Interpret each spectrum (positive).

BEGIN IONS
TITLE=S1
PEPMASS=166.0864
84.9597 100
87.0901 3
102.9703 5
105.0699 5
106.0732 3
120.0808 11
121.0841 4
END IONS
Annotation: Neutral losses: CH2O2 to 120.0808. Small ions: 120.0808 C8H10N+, 105.0699 C8H9+. Eluted at 402 s. CE 40.

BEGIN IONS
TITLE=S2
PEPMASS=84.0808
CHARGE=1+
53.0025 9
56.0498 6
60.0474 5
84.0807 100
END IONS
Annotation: Composition C5H10N+; not identified further. Possibly formed in the source. Eluted at 401 s. CE 40.

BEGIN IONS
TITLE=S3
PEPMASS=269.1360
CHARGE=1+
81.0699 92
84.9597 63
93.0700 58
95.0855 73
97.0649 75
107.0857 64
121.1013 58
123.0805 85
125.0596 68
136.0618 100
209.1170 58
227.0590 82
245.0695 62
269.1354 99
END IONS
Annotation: Ion formula probably C12H22NaO5+. The call may need more than this one scan. Confidence 0.75. Eluted at 400 s. CE 40.
Peak formulas, by exact mass: 81.0699 = C6H9+ loss of C6H13NaO5 | 93.0700 = C7H9+ loss of C5H13NaO5 | 95.0855 = C7H11+ loss of C5H11NaO5 | 97.0649 = C6H9O+ loss of C6H13NaO4 | 107.0857 = C8H11+ loss of C4H11NaO5 | 121.1013 = C9H13+ loss of C3H9NaO5 | 123.0805 = C8H11O+ loss of C4H11NaO4 | 125.0596 = C7H9O2+ loss of C5H13NaO3 | 209.1170 = C12H17O3+ loss of H5NaO2 | 269.1354 = C12H22NaO5+ (precursor)

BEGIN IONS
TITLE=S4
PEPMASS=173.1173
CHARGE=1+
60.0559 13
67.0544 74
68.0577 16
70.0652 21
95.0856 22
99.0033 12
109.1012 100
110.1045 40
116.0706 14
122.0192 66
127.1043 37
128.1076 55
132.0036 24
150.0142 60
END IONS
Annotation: Neutral losses: CH2O2 + H2O to 109.1012. Small ions: 116.0706 C5H10NO2+, 109.1012 C8H13+, 95.0856 C7H11+, 67.0544 C5H7+. Eluted at 399 s. CE 40.

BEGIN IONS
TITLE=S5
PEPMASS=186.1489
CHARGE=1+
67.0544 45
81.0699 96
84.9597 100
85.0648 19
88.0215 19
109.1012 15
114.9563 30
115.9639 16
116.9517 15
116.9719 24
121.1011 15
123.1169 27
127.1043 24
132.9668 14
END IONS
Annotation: Composition C10H20NO2+; not identified further. Some main peaks are unassigned, so the spectrum may be mixed. Eluted at 401 s. CE 40.

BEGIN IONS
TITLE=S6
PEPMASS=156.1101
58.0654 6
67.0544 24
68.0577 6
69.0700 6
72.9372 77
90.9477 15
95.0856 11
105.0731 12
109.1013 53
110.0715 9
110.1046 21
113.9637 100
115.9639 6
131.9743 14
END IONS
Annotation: Ion formula probably C9H15O2+. The selected precursor is its M+1 isotope peak. The spectrum may be mixed. Eluted at 399 s. CE 40.

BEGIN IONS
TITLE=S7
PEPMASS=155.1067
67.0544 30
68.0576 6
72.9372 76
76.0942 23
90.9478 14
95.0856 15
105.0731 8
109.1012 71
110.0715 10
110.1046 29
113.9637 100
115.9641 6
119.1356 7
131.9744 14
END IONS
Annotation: Neutral losses: CH2O2 to 109.1012. Small ions: 110.0715 C5H8N3+, 109.1012 C8H13+, 95.0856 C7H11+, 67.0544 C5H7+. The spectrum may be mixed. Eluted at 398 s. CE 40.

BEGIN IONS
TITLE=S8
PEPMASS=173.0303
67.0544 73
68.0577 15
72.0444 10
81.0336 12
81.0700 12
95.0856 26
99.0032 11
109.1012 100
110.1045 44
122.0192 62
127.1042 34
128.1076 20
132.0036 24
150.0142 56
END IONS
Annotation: Small ions: 81.0336 C5H5O+. The spectrum may be mixed. Eluted at 399 s. CE 40.

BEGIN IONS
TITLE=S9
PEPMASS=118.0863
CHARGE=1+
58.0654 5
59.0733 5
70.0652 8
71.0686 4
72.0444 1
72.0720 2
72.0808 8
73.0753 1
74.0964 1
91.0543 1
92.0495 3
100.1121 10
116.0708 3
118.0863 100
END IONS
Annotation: Composition C5H12NO2+; not identified further. Likely class: Carboxylic acids and derivatives. Confidence 1.00. Eluted at 402 s. CE 40.
Peak formulas, by exact mass: 58.0654 = C3H8N+ loss of C2H4O2 | 70.0652 = C4H8N+ loss of CH4O2 | 72.0444 = C3H6NO+ loss of C2H6O | 72.0808 = C4H10N+ loss of CH2O2 | 74.0964 = C4H12N+ loss of CO2 | 118.0863 = C5H12NO2+ (precursor)

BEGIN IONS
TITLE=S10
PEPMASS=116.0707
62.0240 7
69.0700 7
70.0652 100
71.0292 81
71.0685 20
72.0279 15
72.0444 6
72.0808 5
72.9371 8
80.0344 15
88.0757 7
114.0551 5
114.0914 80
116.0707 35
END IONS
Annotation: Neutral losses: CH2O2 to 70.0652. Small ions: 114.0551 C5H8NO2+, 88.0757 C4H10NO+, 72.0808 C4H10N+, 72.0444 C3H6NO+, 70.0652 C4H8N+, 69.0700 C5H9+. Often a marker: 70.0652 (proline immonium); isomers are possible. Eluted at 400 s. CE 40.

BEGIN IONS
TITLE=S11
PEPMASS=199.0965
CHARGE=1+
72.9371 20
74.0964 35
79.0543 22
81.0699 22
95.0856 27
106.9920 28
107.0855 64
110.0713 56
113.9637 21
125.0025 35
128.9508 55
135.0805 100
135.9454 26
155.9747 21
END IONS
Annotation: Composition C10H15O4+; not identified further. Eluted at 401 s. CE 40.

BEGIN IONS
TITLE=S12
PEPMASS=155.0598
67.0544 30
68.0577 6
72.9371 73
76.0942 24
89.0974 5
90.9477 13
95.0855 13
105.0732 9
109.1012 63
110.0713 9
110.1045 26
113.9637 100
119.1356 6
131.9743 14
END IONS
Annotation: No confident match or formula. The spectrum may be mixed. Eluted at 398 s. CE 40.

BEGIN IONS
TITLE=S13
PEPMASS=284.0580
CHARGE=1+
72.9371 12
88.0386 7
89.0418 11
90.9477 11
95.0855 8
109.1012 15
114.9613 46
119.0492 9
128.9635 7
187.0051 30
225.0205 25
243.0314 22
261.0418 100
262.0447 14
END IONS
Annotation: Small ions: 109.1012 C8H13+, 95.0855 C7H11+. Eluted at 399 s. CE 40.

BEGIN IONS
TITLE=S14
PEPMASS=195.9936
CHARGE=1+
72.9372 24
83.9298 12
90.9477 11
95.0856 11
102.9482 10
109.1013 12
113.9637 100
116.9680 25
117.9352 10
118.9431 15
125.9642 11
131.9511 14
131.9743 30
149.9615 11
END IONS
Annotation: Reads as inorganic or metal-containing ion. Confidence 0.80. Eluted at 400 s. CE 40.

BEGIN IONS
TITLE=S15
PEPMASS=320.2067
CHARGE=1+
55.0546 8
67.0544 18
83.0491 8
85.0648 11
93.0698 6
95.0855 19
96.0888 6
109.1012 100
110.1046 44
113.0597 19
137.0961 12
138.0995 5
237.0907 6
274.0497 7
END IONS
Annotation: Small ions: 113.0597 C6H9O2+, 109.1012 C8H13+, 95.0855 C7H11+, 93.0698 C7H9+, 85.0648 C5H9O+, 83.0491 C5H7O+, 67.0544 C5H7+, 55.0546 C4H7+. Eluted at 399 s. CE 40.

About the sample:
Organism: Caenorhabditis elegans
Run details: method: positive mode; treatment: heat shock; extract: Unfractionated
Data set: Heatshock response of C. elegans using IROA (II)
